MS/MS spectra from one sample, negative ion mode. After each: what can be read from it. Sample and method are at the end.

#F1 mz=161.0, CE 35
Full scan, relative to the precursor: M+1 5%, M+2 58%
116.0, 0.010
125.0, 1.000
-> The ion is C6H3Cl2O-. May be an in-source fragment. RT 3015 s.

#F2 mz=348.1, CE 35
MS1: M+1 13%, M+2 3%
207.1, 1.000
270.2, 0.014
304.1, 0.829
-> Best ion formula, uncertain: C16H18N3O4S-. This scan alone may not settle the call. RT 3012 s.

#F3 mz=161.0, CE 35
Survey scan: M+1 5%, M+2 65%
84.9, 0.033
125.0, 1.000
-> The ion is C6H3Cl2O-. May be an in-source fragment. RT 3027 s.

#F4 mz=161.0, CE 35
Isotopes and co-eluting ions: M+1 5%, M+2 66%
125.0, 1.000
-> The ion is C6H3Cl2O-. May be an in-source fragment. RT 3017 s.

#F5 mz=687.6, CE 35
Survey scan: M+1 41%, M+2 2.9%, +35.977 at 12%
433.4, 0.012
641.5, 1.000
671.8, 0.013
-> Likely inorganic or metal-containing ion. This scan alone may not settle the call. Estimated probability 0.78. RT 3014 s.

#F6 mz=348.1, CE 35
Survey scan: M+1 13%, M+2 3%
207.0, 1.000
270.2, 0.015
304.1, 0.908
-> [M-H]- of C16H19N3O4S; a weak lead is Ampicillin, CC1(C)SC2C(NC(=O)C(N)c3ccccc3)C(=O)N2C1C(=O)O or something close to it. This scan alone may not settle the call. Estimated probability 0.54. RT 3019 s.
Chance of each structure for C16H19N3O4S [M-H]-: Ampicillin, CC1(C)SC2C(NC(=O)C(N)c3ccccc3)C(=O)N2C1C(=O)O 0.54 | Penicillin T, CC1(C)SC2C(NC(=O)Cc3ccc(N)cc3)C(=O)N2C1C(=O)O 0.04 | other 0.42

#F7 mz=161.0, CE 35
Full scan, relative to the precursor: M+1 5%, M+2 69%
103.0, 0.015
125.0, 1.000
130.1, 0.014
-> Best ion formula, uncertain: C6H3Cl2O-. May be an in-source fragment. RT 3013 s.

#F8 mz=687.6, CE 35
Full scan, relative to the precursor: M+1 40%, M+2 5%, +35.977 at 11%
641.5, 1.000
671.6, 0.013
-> Likely inorganic or metal-containing ion. This scan alone may not settle the call. Estimated probability 0.78. RT 3031 s.

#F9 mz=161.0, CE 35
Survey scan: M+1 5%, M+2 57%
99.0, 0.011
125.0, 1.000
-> Best ion formula, uncertain: C6H3Cl2O-. May be an in-source fragment. RT 3018 s.

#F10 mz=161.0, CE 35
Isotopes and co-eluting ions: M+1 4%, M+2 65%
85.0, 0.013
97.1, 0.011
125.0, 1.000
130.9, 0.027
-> Best ion formula, uncertain: C6H3Cl2O-. May be an in-source fragment. RT 3011 s.

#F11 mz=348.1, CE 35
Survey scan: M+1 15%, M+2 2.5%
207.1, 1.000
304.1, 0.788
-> [M-H]- of C16H19N3O4S; a weak lead is Ampicillin, CC1(C)SC2C(NC(=O)C(N)c3ccccc3)C(=O)N2C1C(=O)O or something close to it. This scan alone may not settle the call. Estimated probability 0.56. RT 3026 s.
Chance of each structure for C16H19N3O4S [M-H]-: Ampicillin, CC1(C)SC2C(NC(=O)C(N)c3ccccc3)C(=O)N2C1C(=O)O 0.56 | CC1(C)SC2CN(NC(=O)Cc3ccccc3)C(=O)N2C1C(=O)O 0.06 | Penicillin T, CC1(C)SC2C(NC(=O)Cc3ccc(N)cc3)C(=O)N2C1C(=O)O 0.06 | cephradine, CC1=C(C(=O)O)N2C(=O)C(NC(=O)C(N)C3=CCC=CC3)C2SC1 0.04 | other 0.28

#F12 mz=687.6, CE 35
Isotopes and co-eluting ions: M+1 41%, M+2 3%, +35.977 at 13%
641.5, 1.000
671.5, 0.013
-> Likely inorganic or metal-containing ion. This scan alone may not settle the call. Estimated probability 0.78. RT 3019 s.

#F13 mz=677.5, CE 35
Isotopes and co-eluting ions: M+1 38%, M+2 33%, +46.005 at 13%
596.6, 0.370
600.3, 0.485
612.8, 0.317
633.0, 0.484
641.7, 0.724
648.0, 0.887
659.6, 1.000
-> Likely inorganic or metal-containing ion. Estimated probability 0.65. RT 3019 s.

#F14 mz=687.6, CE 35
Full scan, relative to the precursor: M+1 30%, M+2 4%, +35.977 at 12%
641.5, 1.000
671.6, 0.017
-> Likely inorganic or metal-containing ion. This scan alone may not settle the call. Estimated probability 0.78. RT 3005 s.

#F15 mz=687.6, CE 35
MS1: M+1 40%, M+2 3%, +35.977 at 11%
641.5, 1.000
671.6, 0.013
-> Likely inorganic or metal-containing ion. This scan alone may not settle the call. Estimated probability 0.78. RT 3028 s.

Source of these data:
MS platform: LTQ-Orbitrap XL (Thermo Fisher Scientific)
This injection: a blank or control run
Dataset: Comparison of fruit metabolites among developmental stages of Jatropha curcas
